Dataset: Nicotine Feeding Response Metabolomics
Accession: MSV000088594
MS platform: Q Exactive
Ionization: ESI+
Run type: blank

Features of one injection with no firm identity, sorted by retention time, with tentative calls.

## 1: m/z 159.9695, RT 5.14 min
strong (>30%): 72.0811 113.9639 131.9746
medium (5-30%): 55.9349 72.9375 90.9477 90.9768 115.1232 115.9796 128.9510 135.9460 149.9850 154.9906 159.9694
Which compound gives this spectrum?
Likely inorganic or metal-containing ion.

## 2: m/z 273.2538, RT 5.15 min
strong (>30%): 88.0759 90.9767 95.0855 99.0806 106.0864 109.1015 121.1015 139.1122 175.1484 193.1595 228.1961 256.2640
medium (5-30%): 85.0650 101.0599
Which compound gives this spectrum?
Losses from the precursor: C2H7N to 228.1961. Small ions: 109.1015 C8H13+, 106.0864 C4H12NO2+, 101.0599 C5H9O2+, 99.0806 C6H11O+, 95.0855 C7H11+, 88.0759 C4H10NO+, 85.0650 C5H9O+.

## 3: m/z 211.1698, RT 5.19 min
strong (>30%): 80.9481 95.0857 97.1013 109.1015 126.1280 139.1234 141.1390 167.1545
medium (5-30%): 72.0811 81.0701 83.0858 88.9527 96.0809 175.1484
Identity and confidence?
Losses from the precursor: 2 H2O to 175.1484. Small ions: 167.1545 C10H19N2+, 141.1390 C8H17N2+, 139.1234 C8H15N2+, 109.1015 C8H13+, 97.1013 C7H13+, 95.0857 C7H11+, 83.0858 C6H11+, 81.0701 C6H9+.

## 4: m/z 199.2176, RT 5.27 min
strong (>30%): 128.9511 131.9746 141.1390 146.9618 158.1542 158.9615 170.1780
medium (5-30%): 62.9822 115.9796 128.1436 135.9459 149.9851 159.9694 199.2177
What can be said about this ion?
Small ions: 141.1390 C8H17N2+, 128.1436 C8H18N+.

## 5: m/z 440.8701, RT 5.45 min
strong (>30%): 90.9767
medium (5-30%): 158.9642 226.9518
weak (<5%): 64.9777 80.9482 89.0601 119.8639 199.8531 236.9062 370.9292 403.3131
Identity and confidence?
Likely inorganic or metal-containing ion.

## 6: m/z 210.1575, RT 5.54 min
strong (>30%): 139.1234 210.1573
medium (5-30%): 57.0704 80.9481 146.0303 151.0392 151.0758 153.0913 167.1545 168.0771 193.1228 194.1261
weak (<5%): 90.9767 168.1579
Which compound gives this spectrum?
Small ions: 57.0704 C4H9+.

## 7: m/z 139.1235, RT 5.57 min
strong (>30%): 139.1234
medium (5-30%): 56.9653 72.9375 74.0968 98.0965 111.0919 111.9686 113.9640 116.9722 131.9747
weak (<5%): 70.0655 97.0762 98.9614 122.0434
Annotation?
Ion formula probably C8H15N2+. The call may need more than this one scan.

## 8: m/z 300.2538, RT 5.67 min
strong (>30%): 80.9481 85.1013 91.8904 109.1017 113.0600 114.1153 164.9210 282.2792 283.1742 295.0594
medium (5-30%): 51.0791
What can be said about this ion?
Ion formula probably C17H34NO3+. This scan alone may not settle the call. Much of the strong signal is not assigned to this ion.

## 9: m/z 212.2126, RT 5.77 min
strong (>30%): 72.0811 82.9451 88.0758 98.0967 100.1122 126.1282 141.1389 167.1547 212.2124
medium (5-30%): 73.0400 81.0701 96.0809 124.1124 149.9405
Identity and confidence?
C12H26N3+; most likely C12H25N3 as [M+H]+. No structure assigned. This scan alone may not settle the call.
Peaks: m/z 212.2124 C12H26N3+ (precursor); m/z 167.1547 C10H19N2+; m/z 141.1389 C8H17N2+; m/z 126.1282 C8H16N+; m/z 124.1124 C8H14N+; m/z 100.1122 C6H14N+; m/z 98.0967 C6H12N+; m/z 96.0809 C6H10N+; m/z 81.0701 C6H9+; m/z 72.0811 C4H10N+

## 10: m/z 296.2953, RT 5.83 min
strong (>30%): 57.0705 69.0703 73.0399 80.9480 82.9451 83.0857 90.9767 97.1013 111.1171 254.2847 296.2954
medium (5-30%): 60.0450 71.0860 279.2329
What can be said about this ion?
C19H38NO+; most likely C19H37NO as [M+H]+. No structure assigned.
Peaks: m/z 296.2954 C19H38NO+ (precursor); m/z 254.2847 C17H36N+; m/z 111.1171 C8H15+; m/z 97.1013 C7H13+; m/z 83.0857 C6H11+; m/z 71.0860 C5H11+; m/z 69.0703 C5H9+; m/z 60.0450 C2H6NO+; m/z 57.0705 C4H9+

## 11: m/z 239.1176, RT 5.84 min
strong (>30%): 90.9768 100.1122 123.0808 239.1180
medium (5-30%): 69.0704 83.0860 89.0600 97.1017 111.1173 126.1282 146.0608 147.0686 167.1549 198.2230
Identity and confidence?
Ion formula probably C15H15N2O+. The call may need more than this one scan.

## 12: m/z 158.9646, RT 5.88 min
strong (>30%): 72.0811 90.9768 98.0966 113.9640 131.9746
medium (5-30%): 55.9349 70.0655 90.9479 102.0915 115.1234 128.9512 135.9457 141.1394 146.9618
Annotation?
Likely inorganic or metal-containing ion.

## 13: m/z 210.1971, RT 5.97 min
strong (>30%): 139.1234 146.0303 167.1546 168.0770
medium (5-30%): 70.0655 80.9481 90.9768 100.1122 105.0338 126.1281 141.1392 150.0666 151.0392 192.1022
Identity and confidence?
Ion formula probably C12H24N3+.
Peaks: m/z 167.1546 C10H19N2+; m/z 141.1392 C8H17N2+; m/z 139.1234 C8H15N2+; m/z 126.1281 C8H16N+; m/z 100.1122 C6H14N+; m/z 70.0655 C4H8N+

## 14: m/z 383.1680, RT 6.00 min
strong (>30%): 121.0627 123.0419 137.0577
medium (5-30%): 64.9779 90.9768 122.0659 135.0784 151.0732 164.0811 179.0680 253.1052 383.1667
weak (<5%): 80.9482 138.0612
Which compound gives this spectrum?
Ion formula probably C17H28NaO8+. This ion alone may not settle the call.
Peaks: m/z 383.1667 C17H28NaO8+ (precursor); m/z 253.1052 C11H18NaO5+; m/z 179.0680 C8H12NaO3+; m/z 151.0732 C7H12NaO2+; m/z 137.0577 C6H10NaO2+; m/z 135.0784 C7H12NaO+; m/z 123.0419 C5H8NaO2+; m/z 121.0627 C6H10NaO+

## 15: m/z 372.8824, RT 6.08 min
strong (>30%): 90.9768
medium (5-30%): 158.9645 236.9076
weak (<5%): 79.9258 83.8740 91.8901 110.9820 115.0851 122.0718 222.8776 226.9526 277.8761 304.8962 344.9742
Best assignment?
Likely inorganic or metal-containing ion.

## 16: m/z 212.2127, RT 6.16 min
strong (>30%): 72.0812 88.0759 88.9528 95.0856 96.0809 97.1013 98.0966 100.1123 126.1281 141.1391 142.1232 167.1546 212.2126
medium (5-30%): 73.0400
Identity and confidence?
C12H26N3+; most likely C12H25N3 as [M+H]+. No structure assigned.
Peaks: m/z 212.2126 C12H26N3+ (precursor); m/z 167.1546 C10H19N2+; m/z 141.1391 C8H17N2+; m/z 126.1281 C8H16N+; m/z 100.1123 C6H14N+; m/z 98.0966 C6H12N+; m/z 97.1013 C7H13+; m/z 96.0809 C6H10N+; m/z 95.0856 C7H11+; m/z 72.0812 C4H10N+

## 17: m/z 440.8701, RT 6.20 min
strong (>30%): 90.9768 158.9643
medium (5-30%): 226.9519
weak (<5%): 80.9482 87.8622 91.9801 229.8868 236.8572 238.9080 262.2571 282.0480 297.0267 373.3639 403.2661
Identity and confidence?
Likely inorganic or metal-containing ion.

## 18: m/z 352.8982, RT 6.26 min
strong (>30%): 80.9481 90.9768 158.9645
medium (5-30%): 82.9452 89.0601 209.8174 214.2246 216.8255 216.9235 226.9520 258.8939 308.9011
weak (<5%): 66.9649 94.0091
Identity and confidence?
Likely inorganic or metal-containing ion.

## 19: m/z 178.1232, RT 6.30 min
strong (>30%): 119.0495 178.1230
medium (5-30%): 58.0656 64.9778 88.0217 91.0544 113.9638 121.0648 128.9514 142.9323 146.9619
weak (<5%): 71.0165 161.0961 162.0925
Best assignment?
Composition C11H16NO+; not identified further. This scan alone may not settle the call.
Peaks: m/z 178.1230 C11H16NO+ (precursor); m/z 162.0925 C10H12NO+; m/z 161.0961 C11H13O+; m/z 121.0648 C8H9O+; m/z 119.0495 C8H7O+; m/z 91.0544 C7H7+; m/z 58.0656 C3H8N+
Candidates for C11H16NO [M]+, with the chance of each: trimethyl(phenacyl)azanium, C[N+](C)(C)CC(=O)c1ccccc1: 0.23; (2-formylphenyl)methyl-trimethylazanium, C[N+](C)(C)Cc1ccccc1C=O: 0.18; (3-formylphenyl)methyl-trimethylazanium, C[N+](C)(C)Cc1cccc(C=O)c1: 0.12; [(E)-2-(4-hydroxyphenyl)ethenyl]-trimethylazanium, C[N+](C)(C)C=Cc1ccc(O)cc1: 0.11; (4-formylphenyl)methyl-trimethylazanium, C[N+](C)(C)Cc1ccc(C=O)cc1: 0.04; none of these: 0.32

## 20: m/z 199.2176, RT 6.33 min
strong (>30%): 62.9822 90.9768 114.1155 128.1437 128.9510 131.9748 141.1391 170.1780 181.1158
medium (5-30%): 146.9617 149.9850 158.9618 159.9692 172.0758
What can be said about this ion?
Small ions: 141.1391 C8H17N2+, 128.1437 C8H18N+.

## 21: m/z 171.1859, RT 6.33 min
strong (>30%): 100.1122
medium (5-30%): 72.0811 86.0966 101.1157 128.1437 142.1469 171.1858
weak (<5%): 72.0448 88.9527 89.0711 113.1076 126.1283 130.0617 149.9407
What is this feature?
C10H23N2+; most likely C10H22N2 as [M+H]+. No structure assigned.
Peaks: m/z 171.1858 C10H23N2+ (precursor); m/z 128.1437 C8H18N+; m/z 100.1122 C6H14N+; m/z 86.0966 C5H12N+; m/z 72.0811 C4H10N+
Candidates for C10H22N2 [M+H]+, with the chance of each: N,N,N',N'-tetraethylethene-1,2-diamine, CCN(C=CN(CC)CC)CC: 0.15; none of these: 0.85

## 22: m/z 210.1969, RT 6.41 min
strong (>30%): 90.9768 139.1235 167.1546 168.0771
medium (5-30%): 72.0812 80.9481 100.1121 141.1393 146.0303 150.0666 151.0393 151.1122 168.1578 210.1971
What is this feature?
Ion formula probably C12H24N3+.
Peaks: m/z 210.1971 C12H24N3+ (precursor); m/z 167.1546 C10H19N2+; m/z 141.1393 C8H17N2+; m/z 139.1235 C8H15N2+; m/z 100.1121 C6H14N+; m/z 72.0812 C4H10N+

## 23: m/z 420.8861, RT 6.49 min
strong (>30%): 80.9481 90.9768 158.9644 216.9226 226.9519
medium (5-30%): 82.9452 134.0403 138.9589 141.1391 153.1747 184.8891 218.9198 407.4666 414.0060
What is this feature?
Likely inorganic or metal-containing ion.

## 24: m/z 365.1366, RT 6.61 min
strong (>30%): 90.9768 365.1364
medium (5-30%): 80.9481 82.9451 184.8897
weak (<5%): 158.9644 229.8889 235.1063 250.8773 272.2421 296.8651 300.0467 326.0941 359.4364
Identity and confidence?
Composition C20H22NaO5+; not identified further. This ion alone may not settle the call.

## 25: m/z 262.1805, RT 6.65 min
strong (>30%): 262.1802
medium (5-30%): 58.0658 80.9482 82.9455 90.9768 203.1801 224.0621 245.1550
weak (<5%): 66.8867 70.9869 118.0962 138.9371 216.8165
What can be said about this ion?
Ion formula probably C16H24NO2+.

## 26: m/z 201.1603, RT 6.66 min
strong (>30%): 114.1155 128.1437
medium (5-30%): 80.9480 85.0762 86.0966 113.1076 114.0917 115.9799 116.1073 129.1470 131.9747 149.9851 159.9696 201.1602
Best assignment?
Small ions: 128.1437 C8H18N+, 116.1073 C6H14NO+, 114.0917 C6H12NO+, 113.1076 C6H13N2+, 86.0966 C5H12N+, 85.0762 C4H9N2+. Formula candidates: C10H21N2O2+ (score 0.20, explains 56%).

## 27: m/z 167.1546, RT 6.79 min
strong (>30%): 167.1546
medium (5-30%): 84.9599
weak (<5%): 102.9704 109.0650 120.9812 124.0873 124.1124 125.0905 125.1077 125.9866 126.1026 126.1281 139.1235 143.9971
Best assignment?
Ion formula probably C10H19N2+. The call may need more than this one scan.

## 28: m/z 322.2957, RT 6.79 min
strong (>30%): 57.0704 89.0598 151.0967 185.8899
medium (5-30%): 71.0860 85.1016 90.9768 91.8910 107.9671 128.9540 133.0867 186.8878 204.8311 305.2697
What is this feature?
[M+NH4]+ of C17H36O4; a weak lead is 2-[2-(2-undecoxyethoxy)ethoxy]ethanol, CCCCCCCCCCCOCCOCCOCCO or something close to it. Likely class: Organooxygen compounds.
Peaks: m/z 305.2697 C17H37O4+; m/z 151.0967 C6H15O4+; m/z 85.1016 C6H13+; m/z 71.0860 C5H11+; m/z 57.0704 C4H9+
Candidates for C17H36O4 [M+NH4]+, with the chance of each: 2-[2-(2-undecoxyethoxy)ethoxy]ethanol, CCCCCCCCCCCOCCOCCOCCO: 0.69; none of these: 0.31

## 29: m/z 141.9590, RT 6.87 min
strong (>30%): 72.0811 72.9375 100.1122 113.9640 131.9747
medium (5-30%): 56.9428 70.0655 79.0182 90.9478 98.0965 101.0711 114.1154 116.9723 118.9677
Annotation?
Losses from the precursor: CO to 113.9640.
